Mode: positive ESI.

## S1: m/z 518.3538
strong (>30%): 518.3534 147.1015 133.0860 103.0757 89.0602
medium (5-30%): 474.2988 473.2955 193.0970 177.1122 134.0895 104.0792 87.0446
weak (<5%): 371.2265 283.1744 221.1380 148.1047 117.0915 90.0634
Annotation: Neutral losses: C2H7N to 473.2955. Fragments with one fitting formula: 89.0602 C4H9O2+, 87.0446 C4H7O2+. Commonly read as 89.0602 (polyethylene glycol unit), though other structures fit. No formula scored well. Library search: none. Retention time: 2.6 min.

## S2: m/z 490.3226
strong (>30%): 147.1015 [C7H15O3+ (*CCOCCOCCOC)] 133.0860 [C6H13O3+] 103.0757 [C5H11O2+ (*CCOCCOC)] 89.0602 [C4H9O2+]
medium (5-30%): 473.2956 [C21H45O11+ (NH3 lost)] 177.1121 [C8H17O4+] 104.0790 87.0446 [C4H7O2+]
weak (<5%): 490.3240 [precursor] 474.2975 221.1381 148.1048 134.0892 131.0703 117.0912 90.0634
Annotation: Likely COCCOCCOCCOCCOCCOCCOCCOCCOCCOCCO (C21H44O11, [M+NH4]+). Likely class: Organooxygen compounds. Retention time: 2.6 min.
Ranked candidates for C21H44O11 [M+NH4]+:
  COCCOCCOCCOCCOCCOCCOCCOCCOCCOCCO: 0.75
  none of these: 0.25

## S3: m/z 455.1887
strong (>30%): 455.1885 [precursor]
medium (5-30%): 239.0888 [C10H16NaO5+]
weak (<5%): 439.2072 291.1434 259.1119 247.1179 240.0921 217.1072 203.0945 193.0971 173.0809 158.1176 155.0701 149.0711 129.0549 [C6H9O3+] 114.0916 111.0444 [C6H7O2+] 101.0612
Annotation: Ion formula probably C20H32NaO10+. Retention time: 2.7 min.

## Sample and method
Organism: Homo sapiens
Instrument: Q Exactive
Preparation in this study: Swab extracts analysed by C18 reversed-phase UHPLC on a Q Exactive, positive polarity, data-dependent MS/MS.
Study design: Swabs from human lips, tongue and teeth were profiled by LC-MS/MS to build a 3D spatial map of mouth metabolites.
Method: C18 RP-UHPLC, Q Exactive, positive mode
Material: mouth swab
Dataset: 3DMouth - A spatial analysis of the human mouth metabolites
Keywords: Human, Swab, Mouth, Teeth
